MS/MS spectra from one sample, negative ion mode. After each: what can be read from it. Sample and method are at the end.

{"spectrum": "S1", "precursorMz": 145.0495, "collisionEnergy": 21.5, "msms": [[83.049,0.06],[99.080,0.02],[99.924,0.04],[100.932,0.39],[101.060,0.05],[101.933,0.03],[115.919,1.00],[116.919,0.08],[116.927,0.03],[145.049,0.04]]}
Reads as inorganic or metal-containing ion. (p = 0.80) The spectrum may be mixed. Retention 11.3 min.

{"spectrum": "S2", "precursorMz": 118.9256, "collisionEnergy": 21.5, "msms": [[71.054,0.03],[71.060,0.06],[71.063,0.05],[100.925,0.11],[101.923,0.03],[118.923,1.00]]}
Reads as inorganic or metal-containing ion. A better scan would help confirm this. (p = 0.78) The spectrum may be mixed. Retention 11.4 min.

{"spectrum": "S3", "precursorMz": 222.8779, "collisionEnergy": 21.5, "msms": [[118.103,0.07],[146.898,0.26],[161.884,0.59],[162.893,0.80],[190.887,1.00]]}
Reads as inorganic or metal-containing ion. (p = 0.80). Retention 11.4 min.

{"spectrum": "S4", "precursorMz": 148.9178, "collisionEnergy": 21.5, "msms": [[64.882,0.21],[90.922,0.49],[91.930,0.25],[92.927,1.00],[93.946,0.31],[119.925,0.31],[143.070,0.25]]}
Reads as inorganic or metal-containing ion. (p = 0.80). Retention 11.3 min.

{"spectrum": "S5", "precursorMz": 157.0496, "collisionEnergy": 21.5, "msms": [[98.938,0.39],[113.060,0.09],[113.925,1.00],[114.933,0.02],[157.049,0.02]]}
Reads as inorganic or metal-containing ion. (p = 0.80) The spectrum may be mixed. Retention 11.4 min.

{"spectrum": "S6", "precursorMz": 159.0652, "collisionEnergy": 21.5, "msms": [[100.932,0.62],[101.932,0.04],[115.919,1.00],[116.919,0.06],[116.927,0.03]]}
Reads as inorganic or metal-containing ion. (p = 0.80) The spectrum may be mixed. Retention 11.4 min.

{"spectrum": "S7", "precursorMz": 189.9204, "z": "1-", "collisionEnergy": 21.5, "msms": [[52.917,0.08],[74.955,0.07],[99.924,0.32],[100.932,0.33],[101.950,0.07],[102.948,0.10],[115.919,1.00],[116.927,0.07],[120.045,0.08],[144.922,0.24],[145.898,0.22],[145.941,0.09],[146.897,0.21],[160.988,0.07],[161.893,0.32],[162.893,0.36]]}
Reads as inorganic or metal-containing ion. (p = 0.80). Retention 11.3 min.

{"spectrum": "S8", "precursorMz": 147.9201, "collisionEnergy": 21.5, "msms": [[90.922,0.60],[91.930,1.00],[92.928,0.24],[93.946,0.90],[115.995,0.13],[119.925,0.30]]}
Reads as inorganic or metal-containing ion. (p = 0.80). Retention 11.3 min.

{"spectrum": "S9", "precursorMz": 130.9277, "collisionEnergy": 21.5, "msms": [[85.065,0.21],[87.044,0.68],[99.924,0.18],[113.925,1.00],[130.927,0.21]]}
Reads as inorganic or metal-containing ion. (p = 0.80) The spectrum may be mixed. Retention 11.4 min.

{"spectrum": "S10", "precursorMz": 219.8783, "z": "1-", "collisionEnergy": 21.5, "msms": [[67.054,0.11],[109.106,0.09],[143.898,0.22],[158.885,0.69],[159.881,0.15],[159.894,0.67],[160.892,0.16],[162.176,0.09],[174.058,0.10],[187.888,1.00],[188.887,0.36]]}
Reads as inorganic or metal-containing ion. (p = 0.80). Retention 11.4 min.

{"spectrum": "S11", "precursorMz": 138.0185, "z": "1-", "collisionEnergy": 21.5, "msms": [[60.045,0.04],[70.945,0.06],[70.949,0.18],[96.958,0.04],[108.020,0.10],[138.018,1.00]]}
Reads as inorganic or metal-containing ion. (p = 0.80). Retention 11.4 min.

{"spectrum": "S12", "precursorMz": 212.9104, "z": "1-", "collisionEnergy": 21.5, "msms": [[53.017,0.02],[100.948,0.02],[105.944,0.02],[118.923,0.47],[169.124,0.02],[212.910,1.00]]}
Reads as inorganic or metal-containing ion. (p = 0.65). Retention 11.3 min.

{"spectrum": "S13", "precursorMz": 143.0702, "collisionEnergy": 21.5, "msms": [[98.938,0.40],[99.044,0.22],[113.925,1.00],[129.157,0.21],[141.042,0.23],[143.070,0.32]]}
Reads as inorganic or metal-containing ion. A better scan would help confirm this. (p = 0.78) The spectrum may be mixed. Retention 11.4 min.

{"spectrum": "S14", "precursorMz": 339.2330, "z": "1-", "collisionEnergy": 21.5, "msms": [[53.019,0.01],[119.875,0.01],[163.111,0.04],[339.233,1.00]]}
Best ion formula, uncertain: C23H31O2-. Retention 11.3 min.

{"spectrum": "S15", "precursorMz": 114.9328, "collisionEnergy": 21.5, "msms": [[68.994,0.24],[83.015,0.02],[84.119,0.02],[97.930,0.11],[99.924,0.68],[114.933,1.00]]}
Reads as inorganic or metal-containing ion. A better scan would help confirm this. (p = 0.78). Retention 11.3 min.

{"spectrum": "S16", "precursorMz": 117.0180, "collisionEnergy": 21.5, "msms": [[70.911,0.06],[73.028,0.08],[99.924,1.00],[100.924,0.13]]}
Reads as inorganic or metal-containing ion. (p = 0.80) The spectrum may be mixed. Retention 11.4 min.

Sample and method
Source: Solanum lycopersicum
Mass spectrometer: Thermo Q Exactive Plus Orbitrap
Preparation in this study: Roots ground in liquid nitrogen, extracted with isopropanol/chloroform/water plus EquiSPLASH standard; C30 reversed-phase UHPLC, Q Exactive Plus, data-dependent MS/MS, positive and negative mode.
This injection: material: roots; extract: isopropanol/chloroform/methanol lipid extraction; method: C30 reversed phase, negative mode; treatment: control (no waterlogging); strain: Moneymaker
Study: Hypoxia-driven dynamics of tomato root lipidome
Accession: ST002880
